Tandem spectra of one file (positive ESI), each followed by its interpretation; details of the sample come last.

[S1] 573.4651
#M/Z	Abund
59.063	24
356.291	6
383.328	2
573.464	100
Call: Best ion formula, uncertain: C35H66KO3+. This ion alone may not settle the call. Observed at 7.4 min.

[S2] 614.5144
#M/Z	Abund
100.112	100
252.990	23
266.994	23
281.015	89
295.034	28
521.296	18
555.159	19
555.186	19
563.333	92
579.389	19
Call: Fragments with one fitting formula: 100.112 C6H14N+. Observed at 7.4 min.

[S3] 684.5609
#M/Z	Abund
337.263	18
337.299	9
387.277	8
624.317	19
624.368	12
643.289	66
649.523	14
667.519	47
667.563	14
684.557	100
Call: Best ion formula, uncertain: C43H74NO5+. This scan alone may not settle the call. Observed at 7.4 min.

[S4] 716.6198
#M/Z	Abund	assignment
313.268	10
325.273	11	C20H37O3+
339.289	100	C21H39O3+
353.304	20	C22H41O3+
364.265	10	C25H34NO+
378.274	47	C23H38O4+•
392.292	8
575.539	40	C38H71O3+
601.519	16	C39H69O4+
609.266	6
Call: Ion C45H82NO5+, likely [M+NH4]+ of C45H78O5; structure open. Observed at 7.4 min.

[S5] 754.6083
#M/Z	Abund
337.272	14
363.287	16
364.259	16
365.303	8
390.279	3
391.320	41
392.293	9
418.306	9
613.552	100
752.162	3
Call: Ranked ion formulas (unconfirmed): C44H85NO6P+ 0.52. If C44H85NO6P+: fragment formulas: 613.552 C41H73O3+, 418.306 C22H45NO4P+, 391.320 C25H43O3+, 365.303 C23H41O3+, 364.259 C18H39NO4P+, 363.287 C23H39O3+, 337.272 C21H37O3+. Observed at 7.4 min.

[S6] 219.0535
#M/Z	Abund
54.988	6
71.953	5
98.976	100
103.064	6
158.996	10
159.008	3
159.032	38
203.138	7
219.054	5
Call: Likely metal adduct ion. Observed at 7.4 min.

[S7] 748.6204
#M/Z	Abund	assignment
184.073	16	C5H15NO4P+
573.500	1	C34H70O4P+
748.615	100	C42H87NO7P+ (precursor)
Call: [M+H]+ of PC O-34:0, C42H86NO7P. This scan alone may not settle the call. Observed at 7.5 min.

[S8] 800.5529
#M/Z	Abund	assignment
184.072	100
185.077	16
392.291	4
659.527	3
659.583	9
757.518	12	C43H75NaO7P+
764.501	6
782.648	4
798.101	3
800.562	91	C45H80NNaO7P+ (precursor)
Call: Best ion formula, uncertain: C45H80NNaO7P+. Class: Glycerophospholipids. This ion alone may not settle the call. Observed at 7.6 min.

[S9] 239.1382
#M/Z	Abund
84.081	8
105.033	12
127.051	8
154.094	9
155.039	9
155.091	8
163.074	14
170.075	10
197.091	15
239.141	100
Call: Mass differences fit C3H6 to 197.091. Fragments with one fitting formula: 84.081 C5H10N+. Often a marker: 84.081 (lysine or pipecolate immonium); isomers are possible. Observed at 7.9 min.

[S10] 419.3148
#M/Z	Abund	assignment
57.076	8
71.085	20	C5H11+
85.102	9	C6H13+
127.148	6	C9H19+
127.160	9
149.023	100	C8H5O3+
167.030	14
275.171	18
293.181	19
419.317	89	C26H43O4+ (precursor)
Call: Best ion formula, uncertain: C26H43O4+. This ion alone may not settle the call. Observed at 8.0 min.

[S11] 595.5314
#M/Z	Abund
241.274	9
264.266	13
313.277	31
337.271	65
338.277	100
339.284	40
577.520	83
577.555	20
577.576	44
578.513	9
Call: The ion is C37H71O5+. This scan alone may not settle the call. Some main peaks are unassigned, so the spectrum may be mixed. Observed at 8.0 min.

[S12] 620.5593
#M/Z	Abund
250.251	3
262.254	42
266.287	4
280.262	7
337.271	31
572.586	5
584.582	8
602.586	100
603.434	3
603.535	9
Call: The ion is C39H74NO4+. Observed at 8.1 min.

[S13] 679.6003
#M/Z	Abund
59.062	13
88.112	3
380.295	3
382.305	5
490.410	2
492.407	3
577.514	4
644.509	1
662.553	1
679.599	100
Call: Best ion formula, uncertain: C41H79N2O5+. This ion alone may not settle the call. Observed at 8.1 min.

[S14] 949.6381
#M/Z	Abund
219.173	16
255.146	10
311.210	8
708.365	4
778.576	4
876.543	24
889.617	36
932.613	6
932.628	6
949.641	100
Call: Mass differences fit NH3 to 932.613, C2H4O2 to 889.617. Observed at 8.2 min.

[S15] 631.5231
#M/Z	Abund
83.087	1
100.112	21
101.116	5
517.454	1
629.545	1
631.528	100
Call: Best ion formula, uncertain: C38H72NaO5+. This ion alone may not settle the call. Observed at 8.2 min.

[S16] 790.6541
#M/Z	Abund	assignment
184.071	3
491.373	21	C30H51O5+
493.386	18	C30H53O5+
517.389	14	C32H53O5+
519.411	4
575.504	17	C37H67O4+
601.511	14
605.550	9	C39H73O4+
773.623	6	C48H85O7+
790.651	100	C48H88NO7+ (precursor)
Call: Best ion formula, uncertain: C48H88NO7+. Observed at 8.3 min.

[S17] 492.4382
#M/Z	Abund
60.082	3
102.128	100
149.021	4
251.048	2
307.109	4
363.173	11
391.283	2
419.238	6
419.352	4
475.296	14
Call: Fragments with one fitting formula: 102.128 C6H16N+. Ranked ion formulas (unconfirmed): C31H58NO3+ 0.19. Observed at 8.3 min.

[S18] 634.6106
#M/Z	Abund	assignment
238.253	4
250.252	34	C17H32N+
264.268	6	C18H34N+
268.267	7
411.348	3
586.597	3
598.595	14	C41H76NO+
616.601	100	C41H78NO2+
617.166	3
634.613	30	C41H80NO3+ (precursor)
Call: Ion C41H80NO3+, likely [M+H]+ of C41H79NO3; structure open. Class: Sphingolipids. Observed at 8.3 min.

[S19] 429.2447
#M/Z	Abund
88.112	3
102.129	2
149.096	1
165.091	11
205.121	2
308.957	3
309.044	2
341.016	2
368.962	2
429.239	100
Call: Fragments with one fitting formula: 149.096 C10H13O+, 88.112 C5H14N+. Observed at 8.9 min.

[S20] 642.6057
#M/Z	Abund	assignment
341.305	17	C21H41O3+
607.565	100	C39H75O4+
625.576	2
642.603	12	C39H80NO5+ (precursor)
Call: Best ion formula, uncertain: C39H80NO5+. Observed at 8.9 min.

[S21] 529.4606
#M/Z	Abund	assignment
149.059	1	C9H9O2+
161.094	2
179.105	1
219.174	11	C15H23O+
221.115	2	C13H17O3+
235.169	9	C15H23O2+
259.168	2	C17H23O2+
417.334	3	C27H45O3+
487.452	11	C33H59O2+
529.462	100	C35H61O3+ (precursor)
Call: Best ion formula, uncertain: C35H61O3+. Observed at 9.0 min.
Possible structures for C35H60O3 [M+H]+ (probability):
- 0.12 CCCCCCCCCCCCCCCCCCOC(=O)C=Cc1cc(C(C)(C)C)c(O)c(C(C)(C)C)c1
- 0.88 other

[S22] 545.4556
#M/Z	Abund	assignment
205.161	2
219.100	12	C13H15O3+
233.152	2	C15H21O2+
237.113	1	C13H17O4+
247.170	3	C16H23O2+
257.143	2
275.162	13
293.180	3
489.393	1	C31H53O4+
545.455	100	C35H61O4+ (precursor)
Call: Best ion formula, uncertain: C35H61O4+. This scan alone may not settle the call. Observed at 9.0 min.

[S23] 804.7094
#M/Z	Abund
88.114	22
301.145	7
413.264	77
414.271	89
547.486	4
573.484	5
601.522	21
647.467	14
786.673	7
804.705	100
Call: Best ion formula, uncertain: C50H94NO6+. Observed at 9.0 min.

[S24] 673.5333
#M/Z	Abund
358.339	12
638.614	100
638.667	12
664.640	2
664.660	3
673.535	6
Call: Likely inorganic or metal-containing ion. Observed at 9.3 min.

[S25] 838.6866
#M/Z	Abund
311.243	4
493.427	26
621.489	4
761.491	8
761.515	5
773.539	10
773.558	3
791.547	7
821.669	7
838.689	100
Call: Best ion formula, uncertain: C53H92NO6+. This scan alone may not settle the call. Observed at 9.5 min.

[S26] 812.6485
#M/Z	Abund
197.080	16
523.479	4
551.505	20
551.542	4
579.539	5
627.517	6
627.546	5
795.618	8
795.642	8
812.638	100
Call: Mass differences fit NH3 to 795.618. Observed at 9.6 min.

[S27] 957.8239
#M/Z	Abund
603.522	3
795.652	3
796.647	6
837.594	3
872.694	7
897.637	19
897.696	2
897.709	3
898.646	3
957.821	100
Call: The ion is C59H109N2O7+. This ion alone may not settle the call. Observed at 9.7 min.

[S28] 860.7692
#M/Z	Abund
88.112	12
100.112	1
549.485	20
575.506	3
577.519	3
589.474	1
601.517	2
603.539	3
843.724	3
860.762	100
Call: Fragments with one fitting formula: 100.112 C6H14N+, 88.112 C5H14N+. Observed at 9.7 min.

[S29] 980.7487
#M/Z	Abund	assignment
221.084	6
281.051	16	C10H12NNaO7+•
291.230	11
429.087	8
503.116	8
655.490	16
821.657	6	C51H90NaO6+
822.665	24	C51H91NaO6+•
963.725	100	C58H100NaO9+
980.763	30
Call: Best ion formula, uncertain: C58H103NNaO9+. This ion alone may not settle the call. Observed at 9.7 min.

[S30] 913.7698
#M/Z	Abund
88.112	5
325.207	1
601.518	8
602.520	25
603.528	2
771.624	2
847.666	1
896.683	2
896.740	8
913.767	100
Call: The ion is C57H102NO7+. What was isolated is the M+1 isotope of that ion. Observed at 9.8 min.

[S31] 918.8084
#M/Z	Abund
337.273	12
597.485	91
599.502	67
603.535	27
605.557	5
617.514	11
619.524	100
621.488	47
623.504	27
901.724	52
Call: Best ion formula, uncertain: C57H108NO7+. Observed at 9.8 min.

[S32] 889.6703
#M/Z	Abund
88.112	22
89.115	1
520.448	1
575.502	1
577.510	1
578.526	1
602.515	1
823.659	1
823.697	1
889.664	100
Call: Best ion formula, uncertain: C55H94KO6+. This ion alone may not settle the call. Observed at 9.9 min.

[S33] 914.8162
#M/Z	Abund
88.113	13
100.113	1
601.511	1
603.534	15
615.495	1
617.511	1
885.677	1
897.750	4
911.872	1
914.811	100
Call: Best ion formula, uncertain: C58H108NO6+. This scan alone may not settle the call. Observed at 10.0 min.

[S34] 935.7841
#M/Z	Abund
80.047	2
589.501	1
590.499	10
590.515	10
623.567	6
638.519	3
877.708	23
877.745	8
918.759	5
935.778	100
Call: Best ion formula, uncertain: C60H104NO6+. What was isolated is the M+1 isotope of that ion. Observed at 10.3 min.

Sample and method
Sample origin: Homo sapiens
Material: plasma
Study: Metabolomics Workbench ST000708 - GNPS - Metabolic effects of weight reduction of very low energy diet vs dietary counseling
